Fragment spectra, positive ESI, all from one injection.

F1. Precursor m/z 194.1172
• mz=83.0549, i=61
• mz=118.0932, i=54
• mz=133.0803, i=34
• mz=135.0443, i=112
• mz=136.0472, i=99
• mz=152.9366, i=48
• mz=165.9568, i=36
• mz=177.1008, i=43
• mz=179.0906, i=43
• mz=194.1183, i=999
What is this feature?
Ion formula probably C11H16NO2+. Retention 592 s.

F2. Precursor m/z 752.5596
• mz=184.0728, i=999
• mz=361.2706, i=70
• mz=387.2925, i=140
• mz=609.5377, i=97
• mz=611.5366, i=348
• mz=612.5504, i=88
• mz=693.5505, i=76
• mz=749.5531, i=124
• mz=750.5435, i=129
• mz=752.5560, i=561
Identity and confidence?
Ion formula probably C43H79NO7P+. Confidence 0.74. Retention 585 s.
Peaks: 184.0728 C5H15NO4P+; 361.2706 C23H37O3+; 609.5377 C38H74O3P+; 611.5366 C41H71O3+; 752.5560 C43H79NO7P+ (precursor)

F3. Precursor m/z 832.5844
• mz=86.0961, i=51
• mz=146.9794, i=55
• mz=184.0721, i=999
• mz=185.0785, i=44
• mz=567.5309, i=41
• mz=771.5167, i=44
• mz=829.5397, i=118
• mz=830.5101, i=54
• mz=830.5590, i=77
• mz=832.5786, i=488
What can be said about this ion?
C48H83NO8P+; most likely C48H82NO8P as [M+H]+. No structure assigned. Confidence 0.89. Retention 579 s.
Peaks: 86.0961 C5H12N+; 184.0721 C5H15NO4P+; 832.5786 C48H83NO8P+ (precursor)

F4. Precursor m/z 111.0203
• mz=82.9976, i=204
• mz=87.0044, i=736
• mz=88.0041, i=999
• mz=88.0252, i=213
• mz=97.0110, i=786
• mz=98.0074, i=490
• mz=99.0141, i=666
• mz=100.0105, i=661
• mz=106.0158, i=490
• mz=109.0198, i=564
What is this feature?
No confident formula. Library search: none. Retention 593 s.

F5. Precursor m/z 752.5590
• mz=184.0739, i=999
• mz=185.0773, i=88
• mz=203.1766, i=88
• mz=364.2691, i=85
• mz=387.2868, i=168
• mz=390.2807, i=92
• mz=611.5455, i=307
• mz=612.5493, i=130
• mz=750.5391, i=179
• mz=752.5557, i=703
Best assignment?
Ion formula probably C43H79NO7P+. Confidence 0.74. Retention 587 s.
Peaks: 387.2868 C25H39O3+; 752.5557 C43H79NO7P+ (precursor)

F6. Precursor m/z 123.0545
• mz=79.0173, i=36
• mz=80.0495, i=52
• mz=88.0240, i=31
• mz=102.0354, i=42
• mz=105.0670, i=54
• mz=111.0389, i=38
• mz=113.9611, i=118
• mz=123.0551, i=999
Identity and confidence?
Ion formula probably C6H7N2O+. A better scan would help confirm this. Retention 587 s.

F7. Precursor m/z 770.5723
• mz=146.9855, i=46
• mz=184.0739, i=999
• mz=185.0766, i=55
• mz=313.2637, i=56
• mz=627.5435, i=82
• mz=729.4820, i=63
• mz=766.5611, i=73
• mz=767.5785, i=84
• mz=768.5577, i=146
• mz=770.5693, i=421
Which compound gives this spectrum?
Ion formula probably C43H81NO8P+. Retention 606 s.
Peaks: 146.9855 C4H4O4P+; 627.5435 C38H76O4P+; 770.5693 C43H81NO8P+ (precursor)

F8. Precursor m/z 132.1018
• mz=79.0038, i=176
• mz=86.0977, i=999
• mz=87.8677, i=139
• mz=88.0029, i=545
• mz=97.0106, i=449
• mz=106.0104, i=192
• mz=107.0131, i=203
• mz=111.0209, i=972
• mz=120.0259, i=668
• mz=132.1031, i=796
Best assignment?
Tentatively Leucine, CC(C)CC(N)C(=O)O or a related isomer (C6H13NO2, [M+H]+). Some main peaks are unassigned, so the spectrum may be mixed. Retention 601 s.

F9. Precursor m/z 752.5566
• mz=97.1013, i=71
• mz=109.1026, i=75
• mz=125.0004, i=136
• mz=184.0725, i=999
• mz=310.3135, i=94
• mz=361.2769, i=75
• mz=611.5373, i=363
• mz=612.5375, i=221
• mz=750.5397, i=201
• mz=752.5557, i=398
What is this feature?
Ion formula probably C43H79NO7P+. Confidence 0.57. Retention 580 s.
Peaks: 97.1013 C7H13+; 109.1026 C8H13+; 125.0004 C2H6O4P+; 184.0725 C5H15NO4P+; 310.3135 C20H40NO+; 611.5373 C41H71O3+; 612.5375 C40H70NO3+; 752.5557 C43H79NO7P+ (precursor)

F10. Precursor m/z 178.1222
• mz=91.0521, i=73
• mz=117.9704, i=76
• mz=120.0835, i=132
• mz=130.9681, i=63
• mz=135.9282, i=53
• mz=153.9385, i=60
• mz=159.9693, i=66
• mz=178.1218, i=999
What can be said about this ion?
Ion formula probably C11H16NO+. A better scan would help confirm this. Retention 586 s.

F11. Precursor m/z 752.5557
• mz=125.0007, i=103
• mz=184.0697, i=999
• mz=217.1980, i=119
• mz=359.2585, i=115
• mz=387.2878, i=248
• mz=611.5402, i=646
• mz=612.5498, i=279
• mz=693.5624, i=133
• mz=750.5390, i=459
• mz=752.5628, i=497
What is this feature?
Ion formula probably C43H79NO7P+. Retention 605 s.

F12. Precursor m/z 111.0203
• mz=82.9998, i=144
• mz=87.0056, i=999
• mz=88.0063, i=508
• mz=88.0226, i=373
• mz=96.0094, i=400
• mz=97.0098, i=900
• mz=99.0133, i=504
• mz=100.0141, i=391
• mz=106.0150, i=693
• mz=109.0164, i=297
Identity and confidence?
No confident formula. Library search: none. Retention 580 s.

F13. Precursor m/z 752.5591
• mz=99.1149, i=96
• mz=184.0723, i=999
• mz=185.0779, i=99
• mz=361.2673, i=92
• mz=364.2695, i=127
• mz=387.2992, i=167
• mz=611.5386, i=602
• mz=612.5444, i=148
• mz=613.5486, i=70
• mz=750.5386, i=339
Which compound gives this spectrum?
Ion formula probably C43H79NO7P+. Class: Glycerophospholipids. Confidence 0.57. Retention 598 s.
Peaks: 184.0723 C5H15NO4P+; 387.2992 C22H44O3P+; 611.5386 C41H71O3+

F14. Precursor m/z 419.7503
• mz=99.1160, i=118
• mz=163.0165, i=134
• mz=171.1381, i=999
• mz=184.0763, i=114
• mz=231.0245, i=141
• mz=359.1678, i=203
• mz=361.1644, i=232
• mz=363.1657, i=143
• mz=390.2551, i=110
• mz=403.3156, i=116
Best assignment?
No confident formula. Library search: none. Retention 597 s.

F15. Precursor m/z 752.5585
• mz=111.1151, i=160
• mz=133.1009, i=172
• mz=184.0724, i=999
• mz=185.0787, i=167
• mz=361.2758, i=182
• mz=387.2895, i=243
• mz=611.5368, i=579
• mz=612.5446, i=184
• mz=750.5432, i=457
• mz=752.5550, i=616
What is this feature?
Ion formula probably C43H79NO7P+. Confidence 0.71. Retention 599 s.
Peaks: 111.1151 C8H15+; 133.1009 C10H13+; 184.0724 C5H15NO4P+; 387.2895 C25H39O3+; 611.5368 C41H71O3+; 612.5446 C37H75NO3P+; 752.5550 C43H79NO7P+ (precursor)

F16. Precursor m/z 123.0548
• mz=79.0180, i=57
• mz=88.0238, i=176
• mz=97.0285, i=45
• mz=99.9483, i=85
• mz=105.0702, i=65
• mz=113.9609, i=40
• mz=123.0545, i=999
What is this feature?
Ion formula probably C6H7N2O+. A better scan would help confirm this. Retention 585 s.

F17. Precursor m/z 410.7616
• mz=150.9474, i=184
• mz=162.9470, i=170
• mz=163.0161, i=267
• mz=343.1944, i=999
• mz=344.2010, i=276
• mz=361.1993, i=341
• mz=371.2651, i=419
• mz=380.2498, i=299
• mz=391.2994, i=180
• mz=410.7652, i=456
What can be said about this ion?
No confident formula. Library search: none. Retention 580 s.

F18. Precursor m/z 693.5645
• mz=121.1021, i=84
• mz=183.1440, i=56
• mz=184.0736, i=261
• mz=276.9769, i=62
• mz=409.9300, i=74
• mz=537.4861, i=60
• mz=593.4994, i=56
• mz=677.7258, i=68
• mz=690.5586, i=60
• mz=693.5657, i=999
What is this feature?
No confident formula. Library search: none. Retention 590 s.

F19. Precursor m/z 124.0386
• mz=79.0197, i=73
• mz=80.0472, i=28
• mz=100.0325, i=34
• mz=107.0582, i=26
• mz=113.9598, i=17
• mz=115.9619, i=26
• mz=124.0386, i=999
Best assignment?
Ion formula C6H6NO2+; adduct and structure open. A better scan would help confirm this. Retention 586 s.

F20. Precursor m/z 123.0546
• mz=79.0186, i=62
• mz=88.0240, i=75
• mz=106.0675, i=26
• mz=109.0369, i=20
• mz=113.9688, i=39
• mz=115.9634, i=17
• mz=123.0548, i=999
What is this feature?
Ion formula probably C6H7N2O+. A better scan would help confirm this. Retention 581 s.

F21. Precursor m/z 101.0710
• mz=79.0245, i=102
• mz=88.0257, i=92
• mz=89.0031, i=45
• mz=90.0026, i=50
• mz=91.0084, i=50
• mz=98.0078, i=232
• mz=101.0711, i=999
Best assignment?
Ion formula probably C4H9N2O+. A better scan would help confirm this. Retention 608 s.

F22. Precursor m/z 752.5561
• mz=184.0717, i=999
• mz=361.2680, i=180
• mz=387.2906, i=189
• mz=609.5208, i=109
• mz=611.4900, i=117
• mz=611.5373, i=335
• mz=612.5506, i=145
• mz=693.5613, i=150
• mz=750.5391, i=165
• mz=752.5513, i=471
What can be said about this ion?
Ion formula probably C43H79NO7P+. Confidence 0.64. Retention 608 s.
Peaks: 184.0717 C5H15NO4P+; 387.2906 C25H39O3+; 611.5373 C41H71O3+; 752.5513 C43H79NO7P+ (precursor)

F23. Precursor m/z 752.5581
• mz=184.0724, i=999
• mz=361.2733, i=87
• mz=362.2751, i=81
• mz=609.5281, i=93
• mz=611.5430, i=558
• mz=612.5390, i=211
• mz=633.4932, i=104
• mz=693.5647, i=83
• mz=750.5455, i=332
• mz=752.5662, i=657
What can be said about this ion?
Ion formula probably C43H79NO7P+. Confidence 0.55. Retention 590 s.
Peaks: 184.0724 C5H15NO4P+; 361.2733 C23H37O3+; 609.5281 C41H69O3+; 611.5430 C41H71O3+; 752.5662 C43H79NO7P+ (precursor)

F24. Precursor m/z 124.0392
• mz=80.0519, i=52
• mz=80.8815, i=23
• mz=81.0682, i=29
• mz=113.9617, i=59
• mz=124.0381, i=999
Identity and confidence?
Ion formula C6H6NO2+; adduct and structure open. A better scan would help confirm this. Retention 584 s.

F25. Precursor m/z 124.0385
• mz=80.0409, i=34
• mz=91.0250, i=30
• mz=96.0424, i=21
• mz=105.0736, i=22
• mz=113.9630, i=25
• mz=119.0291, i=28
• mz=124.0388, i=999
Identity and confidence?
Ion formula C6H6NO2+; adduct and structure open. A better scan would help confirm this. Retention 588 s.

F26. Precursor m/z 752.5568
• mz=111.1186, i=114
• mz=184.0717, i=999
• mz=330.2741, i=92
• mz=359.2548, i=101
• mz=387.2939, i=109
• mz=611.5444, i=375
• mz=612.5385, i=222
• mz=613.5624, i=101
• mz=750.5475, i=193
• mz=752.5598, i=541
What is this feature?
Ion formula probably C43H79NO7P+. Confidence 0.74. Retention 604 s.
Peaks: 184.0717 C5H15NO4P+; 359.2548 C23H35O3+; 611.5444 C41H71O3+; 752.5598 C43H79NO7P+ (precursor)

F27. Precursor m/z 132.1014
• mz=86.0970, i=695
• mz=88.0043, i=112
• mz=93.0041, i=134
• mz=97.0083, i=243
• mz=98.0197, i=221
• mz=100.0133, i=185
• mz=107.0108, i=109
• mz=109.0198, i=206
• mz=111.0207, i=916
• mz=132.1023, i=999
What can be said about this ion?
Ion formula C6H14NO2+; adduct and structure open. Some main peaks are unassigned, so the spectrum may be mixed. Retention 581 s.

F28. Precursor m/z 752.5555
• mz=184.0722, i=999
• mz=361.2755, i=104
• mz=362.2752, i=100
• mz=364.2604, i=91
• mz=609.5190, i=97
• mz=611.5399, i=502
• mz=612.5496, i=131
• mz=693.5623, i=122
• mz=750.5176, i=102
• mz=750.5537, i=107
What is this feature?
Ion formula probably C43H79NO7P+. Confidence 0.74. Retention 607 s.
Peaks: 184.0722 C5H15NO4P+; 361.2755 C23H37O3+; 611.5399 C41H71O3+

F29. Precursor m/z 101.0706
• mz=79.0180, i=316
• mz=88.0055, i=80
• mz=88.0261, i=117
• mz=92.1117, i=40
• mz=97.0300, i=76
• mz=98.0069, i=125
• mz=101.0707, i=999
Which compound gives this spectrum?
Ion formula probably C4H9N2O+. A better scan would help confirm this. Retention 595 s.

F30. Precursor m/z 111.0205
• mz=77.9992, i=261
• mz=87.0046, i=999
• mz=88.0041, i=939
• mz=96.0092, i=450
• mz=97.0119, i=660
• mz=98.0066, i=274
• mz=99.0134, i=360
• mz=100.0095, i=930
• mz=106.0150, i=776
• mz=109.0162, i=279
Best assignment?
No confident formula. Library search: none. Retention 589 s.

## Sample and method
Mass spectrometer: maXis
Study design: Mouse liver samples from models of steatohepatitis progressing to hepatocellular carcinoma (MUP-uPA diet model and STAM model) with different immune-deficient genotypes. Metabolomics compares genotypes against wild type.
Run type: blank
Dataset: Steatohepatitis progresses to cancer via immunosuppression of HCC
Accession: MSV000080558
